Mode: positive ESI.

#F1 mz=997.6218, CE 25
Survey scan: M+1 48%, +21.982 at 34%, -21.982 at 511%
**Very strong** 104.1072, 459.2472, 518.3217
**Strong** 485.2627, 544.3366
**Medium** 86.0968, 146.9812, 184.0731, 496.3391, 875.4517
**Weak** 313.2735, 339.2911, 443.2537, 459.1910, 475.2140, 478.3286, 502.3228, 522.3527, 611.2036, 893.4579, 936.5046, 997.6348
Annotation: Small ions: 104.1072 C5H14NO+, 86.0968 C5H12N+. Retention time: 134 s.

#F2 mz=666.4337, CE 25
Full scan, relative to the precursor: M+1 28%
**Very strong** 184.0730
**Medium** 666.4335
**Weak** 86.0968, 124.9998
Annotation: Tentatively the lipid PC 25:1;O2 (C33H64NO10P, [M+H]+). This scan alone may not settle the call. (p = 0.65). Retention time: 134 s.

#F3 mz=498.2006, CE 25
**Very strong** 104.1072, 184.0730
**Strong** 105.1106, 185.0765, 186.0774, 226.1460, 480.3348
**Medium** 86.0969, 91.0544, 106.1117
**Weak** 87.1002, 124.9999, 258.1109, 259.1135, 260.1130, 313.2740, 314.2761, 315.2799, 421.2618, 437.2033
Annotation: Small ions: 104.1072 C5H14NO+, 86.0969 C5H12N+. The spectrum may be mixed. Retention time: 135 s.

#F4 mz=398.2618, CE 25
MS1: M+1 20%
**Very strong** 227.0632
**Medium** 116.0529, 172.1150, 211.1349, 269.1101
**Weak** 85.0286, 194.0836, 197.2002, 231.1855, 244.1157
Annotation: Tentative composition C24H36N3S+. (p = 0.73). Retention time: 137 s.
Possible structures for C24H35N3S [M+H]+ (probability): CCCCN(CCCC)C(=S)Nc1ccc(N(c2ccccc2)C(C)C)cc1 (in silico), p=10%; not listed, p=90%

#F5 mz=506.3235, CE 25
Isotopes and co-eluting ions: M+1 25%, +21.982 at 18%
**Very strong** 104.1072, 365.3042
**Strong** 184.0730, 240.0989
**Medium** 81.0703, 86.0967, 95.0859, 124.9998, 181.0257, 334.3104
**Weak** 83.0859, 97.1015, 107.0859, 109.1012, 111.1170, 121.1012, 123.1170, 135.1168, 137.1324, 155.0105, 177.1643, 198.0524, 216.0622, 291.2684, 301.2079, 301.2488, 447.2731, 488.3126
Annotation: Assigned ions: 184.0730 C5H15NO4P+, 104.1072 C5H14NO+, 86.0967 C5H12N+. Ion formula C25H49NO7P+; adduct and structure open. Retention time: 137 s.

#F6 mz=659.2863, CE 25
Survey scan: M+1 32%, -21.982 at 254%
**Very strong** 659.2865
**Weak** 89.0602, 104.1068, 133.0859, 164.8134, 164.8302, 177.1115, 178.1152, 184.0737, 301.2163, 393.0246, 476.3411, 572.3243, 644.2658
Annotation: Ion C33H50NaO8P2+, likely [M+Na]+ of C33H50O8P2; structure open. Another ion of the same compound would help confirm this. (p = 0.75). Retention time: 139 s.

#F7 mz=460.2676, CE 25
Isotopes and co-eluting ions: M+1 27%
**Very strong** 119.0856
**Strong** 135.0802, 417.2371
**Medium** 146.9818, 150.0578, 176.9925, 281.1375, 314.2760, 415.2108
**Weak** 83.0492, 91.0542, 104.0528, 107.0856, 111.0441, 129.0538, 133.0310, 133.0639, 147.0654, 184.0731, 195.0013, 301.2110, 301.2480, 311.2344, 313.2711, 337.2708, 340.2914, 399.2252, 400.3386
Annotation: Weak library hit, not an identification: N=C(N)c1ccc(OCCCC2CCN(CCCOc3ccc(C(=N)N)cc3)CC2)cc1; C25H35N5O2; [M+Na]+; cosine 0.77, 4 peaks. Small ions: 119.0856 C9H11+. Retention time: 139 s.

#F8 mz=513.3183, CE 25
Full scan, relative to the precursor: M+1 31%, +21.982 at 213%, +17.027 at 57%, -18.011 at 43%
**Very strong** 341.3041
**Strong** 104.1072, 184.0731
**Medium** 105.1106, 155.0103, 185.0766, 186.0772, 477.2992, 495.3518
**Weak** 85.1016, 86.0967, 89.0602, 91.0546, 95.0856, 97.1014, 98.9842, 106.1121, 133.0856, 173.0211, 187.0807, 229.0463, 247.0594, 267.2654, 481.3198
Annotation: Fragment formulas: 477.2992 C24H46O7P+, 155.0103 C3H8O5P+. Ion formula C24H50O9P+; adduct and structure open. Retention time: 139 s.

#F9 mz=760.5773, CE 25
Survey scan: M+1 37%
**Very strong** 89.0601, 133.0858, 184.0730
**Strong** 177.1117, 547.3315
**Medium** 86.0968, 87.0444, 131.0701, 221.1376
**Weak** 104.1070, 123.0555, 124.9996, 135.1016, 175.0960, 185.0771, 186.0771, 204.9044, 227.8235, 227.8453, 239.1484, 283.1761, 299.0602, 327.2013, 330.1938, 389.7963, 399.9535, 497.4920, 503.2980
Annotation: Small ions: 89.0601 C4H9O2+, 87.0444 C4H7O2+. Retention time: 140 s.

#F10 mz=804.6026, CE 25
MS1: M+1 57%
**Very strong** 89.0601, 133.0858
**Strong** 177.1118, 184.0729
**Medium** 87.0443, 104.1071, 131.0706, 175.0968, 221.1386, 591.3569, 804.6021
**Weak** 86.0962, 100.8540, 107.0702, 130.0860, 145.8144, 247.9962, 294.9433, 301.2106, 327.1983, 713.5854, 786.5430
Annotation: Small ions: 131.0706 C6H11O3+, 89.0601 C4H9O2+, 87.0443 C4H7O2+. Retention time: 141 s.

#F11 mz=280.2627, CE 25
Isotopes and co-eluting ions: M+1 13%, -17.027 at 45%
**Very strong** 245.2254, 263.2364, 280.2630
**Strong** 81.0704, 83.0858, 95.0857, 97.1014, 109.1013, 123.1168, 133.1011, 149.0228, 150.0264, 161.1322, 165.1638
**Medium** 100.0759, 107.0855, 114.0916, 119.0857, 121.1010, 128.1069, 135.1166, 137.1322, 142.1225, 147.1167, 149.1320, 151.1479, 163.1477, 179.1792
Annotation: Peaks explained: 263.2364 C18H31O+, 95.0857 C7H11+. Likely the lipid FA 18:2 amide (C18H33NO, [M+H]+). (p = 0.71). Retention time: 141 s.

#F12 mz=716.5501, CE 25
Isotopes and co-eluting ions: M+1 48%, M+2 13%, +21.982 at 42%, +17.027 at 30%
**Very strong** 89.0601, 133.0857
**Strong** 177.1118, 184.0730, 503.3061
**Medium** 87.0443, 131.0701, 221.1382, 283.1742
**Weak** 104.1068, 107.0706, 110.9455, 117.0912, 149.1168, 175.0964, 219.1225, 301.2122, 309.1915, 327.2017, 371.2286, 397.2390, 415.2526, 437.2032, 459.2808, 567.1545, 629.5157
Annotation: Small ions: 89.0601 C4H9O2+, 87.0443 C4H7O2+. Retention time: 143 s.

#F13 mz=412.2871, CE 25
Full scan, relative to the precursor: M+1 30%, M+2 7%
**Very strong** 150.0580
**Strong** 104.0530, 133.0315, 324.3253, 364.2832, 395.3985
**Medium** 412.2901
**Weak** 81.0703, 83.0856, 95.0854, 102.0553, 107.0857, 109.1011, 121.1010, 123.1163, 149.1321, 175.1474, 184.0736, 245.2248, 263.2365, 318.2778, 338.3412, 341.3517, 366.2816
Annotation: Fragments: 150.0580 C5H12NO2S+, 133.0315 C5H9O2S+, 104.0530 C4H10NS+. Likely the lipid FA 18:2 amide of methionine (C23H41NO3S, [M+H]+). (p = 0.74). Retention time: 144 s.

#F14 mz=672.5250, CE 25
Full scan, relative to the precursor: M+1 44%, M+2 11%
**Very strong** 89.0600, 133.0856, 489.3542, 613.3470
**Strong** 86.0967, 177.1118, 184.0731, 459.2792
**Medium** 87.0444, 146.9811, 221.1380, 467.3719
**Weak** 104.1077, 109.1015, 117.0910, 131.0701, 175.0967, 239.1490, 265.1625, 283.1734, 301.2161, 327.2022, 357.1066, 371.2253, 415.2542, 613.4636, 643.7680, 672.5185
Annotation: Ion C34H74NO11+, likely [M+NH4]+ of C34H70O11; structure open. Likely class: Organooxygen compounds. (p = 0.86). Retention time: 144 s.
Possible structures for C34H70O11 [M+NH4]+ (probability): CCCCCCCCCCCCCCOCCOCCOCCOCCOCCOCCOCCOCCOCCOCCO, p=44%; not listed, p=56%

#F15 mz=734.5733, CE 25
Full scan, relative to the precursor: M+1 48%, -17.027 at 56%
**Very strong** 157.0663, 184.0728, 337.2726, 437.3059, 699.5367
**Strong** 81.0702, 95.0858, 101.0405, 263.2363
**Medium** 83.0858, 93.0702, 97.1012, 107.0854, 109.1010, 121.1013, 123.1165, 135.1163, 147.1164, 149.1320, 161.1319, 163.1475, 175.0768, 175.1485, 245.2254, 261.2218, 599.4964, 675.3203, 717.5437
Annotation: Small ions: 121.1013 C9H13+, 109.1010 C8H13+, 95.0858 C7H11+, 93.0702 C7H9+, 81.0702 C6H9+. Retention time: 145 s.

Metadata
Instrument: Thermo Q Exactive Plus Orbitrap
Method: positive mode, reversed phase C18
Run type: pooled QC
This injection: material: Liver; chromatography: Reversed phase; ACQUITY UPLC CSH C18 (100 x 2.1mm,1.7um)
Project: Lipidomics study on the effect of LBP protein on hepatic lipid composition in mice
